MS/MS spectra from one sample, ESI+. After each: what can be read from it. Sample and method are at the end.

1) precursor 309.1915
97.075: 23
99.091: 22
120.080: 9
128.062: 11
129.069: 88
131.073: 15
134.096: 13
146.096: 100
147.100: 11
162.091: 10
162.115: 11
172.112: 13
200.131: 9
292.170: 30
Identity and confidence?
Tentative formulas, best first: C20H25N2O+ 0.22. By mass alone: 99.091 C5H11N2+. RT = 6.5 min

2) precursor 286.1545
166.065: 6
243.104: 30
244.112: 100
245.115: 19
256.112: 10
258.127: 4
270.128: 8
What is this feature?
Ion C21H20N+, likely [M+H]+ of C21H19N; structure open. Class: Indoles and derivatives. RT = 6.6 min.
Fragment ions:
  166.065 C12H8N+
  244.112 C18H14N+ (C3H6 lost)
  256.112 C19H14N+ (C2H6 lost)
  258.127 C19H16N+ (C2H4 lost)
  270.128 C20H16N+ (CH4 lost)

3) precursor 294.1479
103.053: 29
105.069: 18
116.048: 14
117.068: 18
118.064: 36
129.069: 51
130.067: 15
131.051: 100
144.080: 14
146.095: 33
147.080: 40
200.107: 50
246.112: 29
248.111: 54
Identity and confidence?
Tentative formulas, best first: C16H24NO2S+ 0.11. RT = 7.1 min

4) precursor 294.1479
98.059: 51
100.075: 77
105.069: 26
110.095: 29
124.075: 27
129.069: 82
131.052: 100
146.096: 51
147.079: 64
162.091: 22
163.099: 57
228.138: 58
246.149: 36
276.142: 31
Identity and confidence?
Tentative formulas, best first: C16H24NO2S+ 0.32. RT = 7.4 min

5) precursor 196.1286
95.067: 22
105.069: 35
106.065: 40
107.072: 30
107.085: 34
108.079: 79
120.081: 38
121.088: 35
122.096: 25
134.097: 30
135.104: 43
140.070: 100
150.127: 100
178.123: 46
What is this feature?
No annotation. RT = 7.5 min

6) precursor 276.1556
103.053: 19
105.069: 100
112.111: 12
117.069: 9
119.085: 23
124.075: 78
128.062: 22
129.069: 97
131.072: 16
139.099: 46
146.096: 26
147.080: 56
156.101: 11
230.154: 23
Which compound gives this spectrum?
Ion C16H22NO3+, likely [M+H]+ of C16H21NO3; structure open. RT = 7.6 min.
Fragment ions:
  103.053 C8H7+
  105.069 C8H9+
  112.111 C7H14N+
  117.069 C9H9+
  119.085 C9H11+
  124.075 C7H10NO+
  146.096 C10H12N+
  147.080 C10H11O+
  156.101 C8H14NO2+
  230.154 C15H20NO+ (CH2O2 lost)

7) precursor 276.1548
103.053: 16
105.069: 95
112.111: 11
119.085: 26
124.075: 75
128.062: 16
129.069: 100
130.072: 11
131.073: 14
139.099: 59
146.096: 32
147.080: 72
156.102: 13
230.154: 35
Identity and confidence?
Ion C16H22NO3+, likely [M+H]+ of C16H21NO3; structure open. RT = 7.7 min.
Fragment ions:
  103.053 C8H7+
  105.069 C8H9+
  112.111 C7H14N+
  119.085 C9H11+
  124.075 C7H10NO+
  146.096 C10H12N+
  147.080 C10H11O+
  156.102 C8H14NO2+
  230.154 C15H20NO+ (CH2O2 lost)

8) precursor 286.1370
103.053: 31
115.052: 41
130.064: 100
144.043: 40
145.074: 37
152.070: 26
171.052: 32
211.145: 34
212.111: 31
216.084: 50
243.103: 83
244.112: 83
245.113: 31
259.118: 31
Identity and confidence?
Ion C15H21NNaO3+, likely [M+Na]+ of C15H21NO3; structure open. This ion alone may not settle the call. RT = 7.8 min.
Fragment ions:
  130.064 C9H8N+
  152.070 C8H10NO2+
  245.113 C13H18NaO3+ (C2H3N lost)

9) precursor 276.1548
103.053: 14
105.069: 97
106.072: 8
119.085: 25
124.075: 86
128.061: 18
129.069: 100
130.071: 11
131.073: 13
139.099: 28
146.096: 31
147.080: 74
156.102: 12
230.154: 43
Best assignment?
Ion C16H22NO3+, likely [M+H]+ of C16H21NO3; structure open. RT = 7.9 min.
Fragment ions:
  103.053 C8H7+
  105.069 C8H9+
  119.085 C9H11+
  124.075 C7H10NO+
  146.096 C10H12N+
  147.080 C10H11O+
  156.102 C8H14NO2+
  230.154 C15H20NO+ (CH2O2 lost)

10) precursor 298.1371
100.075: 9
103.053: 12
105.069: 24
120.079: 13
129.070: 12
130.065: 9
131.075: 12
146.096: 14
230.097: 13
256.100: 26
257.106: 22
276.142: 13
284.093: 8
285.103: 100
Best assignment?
Ion formula probably C16H21NNaO3+. This ion alone may not settle the call. Some main peaks are unassigned, so the spectrum may be mixed. RT = 7.9 min

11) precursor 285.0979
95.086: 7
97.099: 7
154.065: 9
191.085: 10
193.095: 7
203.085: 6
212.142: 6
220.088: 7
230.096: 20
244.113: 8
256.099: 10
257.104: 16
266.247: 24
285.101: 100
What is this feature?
Mass differences fit CO to 257.104. By mass alone: 97.099 C7H13+, 95.086 C7H11+. RT = 8.0 min

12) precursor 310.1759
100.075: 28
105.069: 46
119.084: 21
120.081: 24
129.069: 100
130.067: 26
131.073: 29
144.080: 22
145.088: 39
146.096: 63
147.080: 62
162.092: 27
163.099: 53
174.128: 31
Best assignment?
Tentative formulas, best first: C20H24NO2+ 0.53. Assuming C20H24NO2+: assigned ions: 174.128 C12H16N+, 162.092 C10H12NO+, 147.080 C10H11O+, 146.096 C10H12N+, 120.081 C8H10N+, 119.084 C9H11+, 105.069 C8H9+, 100.075 C5H10NO+. RT = 8.2 min

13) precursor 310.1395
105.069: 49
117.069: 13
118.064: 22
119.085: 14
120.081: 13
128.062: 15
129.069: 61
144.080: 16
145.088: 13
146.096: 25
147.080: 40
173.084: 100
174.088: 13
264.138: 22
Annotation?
Tentative formulas, best first: C19H20NO3+ 0.23. RT = 8.2 min

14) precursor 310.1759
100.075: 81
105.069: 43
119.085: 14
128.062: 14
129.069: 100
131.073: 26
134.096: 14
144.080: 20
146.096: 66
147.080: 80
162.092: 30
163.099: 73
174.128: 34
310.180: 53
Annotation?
Tentative formulas, best first: C20H24NO2+ 0.48. RT = 8.3 min

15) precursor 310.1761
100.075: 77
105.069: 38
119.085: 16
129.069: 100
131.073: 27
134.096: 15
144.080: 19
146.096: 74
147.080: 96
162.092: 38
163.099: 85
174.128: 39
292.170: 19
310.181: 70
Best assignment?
Tentative formulas, best first: C20H24NO2+ 0.53. Assuming C20H24NO2+: assigned ions: 292.170 C20H22NO+, 174.128 C12H16N+, 162.092 C10H12NO+, 147.080 C10H11O+, 146.096 C10H12N+, 134.096 C9H12N+, 119.085 C9H11+, 105.069 C8H9+, 100.075 C5H10NO+. RT = 8.4 min

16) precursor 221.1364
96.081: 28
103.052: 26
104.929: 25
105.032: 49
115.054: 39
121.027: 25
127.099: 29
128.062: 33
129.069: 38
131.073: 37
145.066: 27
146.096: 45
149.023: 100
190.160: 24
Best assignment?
By mass alone: 96.081 C6H10N+. RT = 8.4 min

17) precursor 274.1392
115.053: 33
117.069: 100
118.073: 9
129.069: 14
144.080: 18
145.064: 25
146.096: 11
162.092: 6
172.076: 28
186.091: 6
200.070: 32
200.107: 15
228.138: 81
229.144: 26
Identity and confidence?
Ion C16H20NO3+, likely [M+H]+ of C16H19NO3; structure open. RT = 8.6 min.
Fragment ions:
  115.053 C9H7+
  117.069 C9H9+
  145.064 C10H9O+
  146.096 C10H12N+
  162.092 C10H12NO+
  172.076 C11H10NO+
  186.091 C12H12NO+ (C4H8O2 lost)
  200.070 C12H10NO2+ (C4H10O lost)
  200.107 C13H14NO+ (C3H6O2 lost)
  228.138 C15H18NO+ (CH2O2 lost)

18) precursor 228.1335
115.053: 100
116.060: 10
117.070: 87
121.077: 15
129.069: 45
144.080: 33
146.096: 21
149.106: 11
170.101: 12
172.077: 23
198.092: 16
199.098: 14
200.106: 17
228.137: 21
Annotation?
Tentative formulas, best first: C8H23NO4P+ 0.10. RT = 8.6 min

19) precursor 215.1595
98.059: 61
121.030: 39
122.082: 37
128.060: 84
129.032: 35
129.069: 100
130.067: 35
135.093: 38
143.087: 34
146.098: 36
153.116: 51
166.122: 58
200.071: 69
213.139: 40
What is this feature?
Not annotated. RT = 8.7 min

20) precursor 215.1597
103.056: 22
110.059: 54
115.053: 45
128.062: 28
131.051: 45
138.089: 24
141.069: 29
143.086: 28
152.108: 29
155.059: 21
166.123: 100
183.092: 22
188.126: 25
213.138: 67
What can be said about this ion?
No annotation. RT = 8.7 min

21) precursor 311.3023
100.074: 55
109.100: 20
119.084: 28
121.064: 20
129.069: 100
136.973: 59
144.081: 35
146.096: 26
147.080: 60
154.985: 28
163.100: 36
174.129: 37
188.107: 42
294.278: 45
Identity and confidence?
Composition C19H39N2O+; not identified further. This scan alone may not settle the call. RT = 9.0 min

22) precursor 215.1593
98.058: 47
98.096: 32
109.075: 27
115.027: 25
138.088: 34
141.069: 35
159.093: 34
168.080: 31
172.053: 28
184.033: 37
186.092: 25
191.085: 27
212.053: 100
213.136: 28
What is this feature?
By mass alone: 98.096 C6H12N+. RT = 9.0 min

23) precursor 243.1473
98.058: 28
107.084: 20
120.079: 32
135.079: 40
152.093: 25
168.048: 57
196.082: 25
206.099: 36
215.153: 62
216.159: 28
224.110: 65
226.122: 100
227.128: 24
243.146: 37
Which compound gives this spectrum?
Tentatively Huperzine A, CC=C1C2C=C(C)CC1(N)c1ccc(O)nc1C2 (C15H18N2O, [M+H]+). RT = 9.1 min

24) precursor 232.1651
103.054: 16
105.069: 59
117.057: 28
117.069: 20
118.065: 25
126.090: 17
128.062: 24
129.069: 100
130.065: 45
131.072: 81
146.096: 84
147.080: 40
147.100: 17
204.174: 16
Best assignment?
Ion C15H22NO+, likely [M+H]+ of C15H21NO; structure open. RT = 9.1 min.
Fragment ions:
  103.054 C8H7+
  105.069 C8H9+
  117.069 C9H9+
  118.065 C8H8N+
  126.090 C7H12NO+
  130.065 C9H8N+
  146.096 C10H12N+ (C5H10O lost)
  147.080 C10H11O+ (C5H11N lost)
  204.174 C14H22N+ (CO lost)

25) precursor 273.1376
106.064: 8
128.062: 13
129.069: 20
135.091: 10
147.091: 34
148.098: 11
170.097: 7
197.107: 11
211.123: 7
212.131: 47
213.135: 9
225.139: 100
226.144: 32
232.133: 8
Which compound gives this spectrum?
Tentative formulas, best first: C19H17N2+ 0.64; C16H21N2S+ 0.11. Top candidate: [M+H]+ of C19H16N2. Assuming C19H17N2+: main product ions: 197.107 C13H13N2+, 170.097 C12H12N+, 147.091 C9H11N2+, 135.091 C8H11N2+, 106.064 C7H8N+. RT = 9.2 min

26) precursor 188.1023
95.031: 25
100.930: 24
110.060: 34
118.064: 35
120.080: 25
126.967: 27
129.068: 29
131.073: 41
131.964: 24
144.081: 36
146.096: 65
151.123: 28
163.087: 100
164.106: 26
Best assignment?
Unassigned. RT = 9.2 min

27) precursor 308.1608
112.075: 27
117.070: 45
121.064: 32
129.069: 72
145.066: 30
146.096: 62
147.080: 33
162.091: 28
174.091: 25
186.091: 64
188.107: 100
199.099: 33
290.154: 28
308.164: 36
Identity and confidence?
Tentative formulas, best first: C20H22NO2+ 0.85. Top candidate: [M+H]+ of C20H21NO2. Assuming C20H22NO2+: fragment formulas: 290.154 C20H20NO+, 188.107 C12H14NO+, 186.091 C12H12NO+, 174.091 C11H12NO+, 162.091 C10H12NO+, 147.080 C10H11O+, 146.096 C10H12N+, 145.066 C10H9O+, 121.064 C8H9O+, 117.070 C9H9+, 112.075 C6H10NO+. RT = 9.4 min

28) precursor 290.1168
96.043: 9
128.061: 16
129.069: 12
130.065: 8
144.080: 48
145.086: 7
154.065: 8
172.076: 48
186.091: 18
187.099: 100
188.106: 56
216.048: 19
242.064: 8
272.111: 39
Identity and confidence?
Tentative formulas, best first: C19H16NO2+ 0.79; C16H20NO2S+ 0.19. Top candidate: [M+H]+ of C19H15NO2. Assuming C19H16NO2+: peaks explained: 186.091 C12H12NO+, 172.076 C11H10NO+, 154.065 C11H8N+, 130.065 C9H8N+, 96.043 C5H6NO+. RT = 9.5 min

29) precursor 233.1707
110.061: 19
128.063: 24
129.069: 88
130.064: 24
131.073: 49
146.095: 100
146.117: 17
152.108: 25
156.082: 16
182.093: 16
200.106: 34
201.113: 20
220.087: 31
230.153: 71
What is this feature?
Unknown. RT = 9.7 min

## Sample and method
Organism: Photorhabdus or Xenorhabdus
Instrument: impact
Preparation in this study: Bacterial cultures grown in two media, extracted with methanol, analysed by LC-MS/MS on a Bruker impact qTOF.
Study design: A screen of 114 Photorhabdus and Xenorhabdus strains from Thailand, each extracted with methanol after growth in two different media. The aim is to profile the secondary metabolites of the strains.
Method: Bruker impact qTOF LC-MS/MS
Material: bacterial culture extract
Extract: methanol
Title: PhotoXeno Thai screen
Tags: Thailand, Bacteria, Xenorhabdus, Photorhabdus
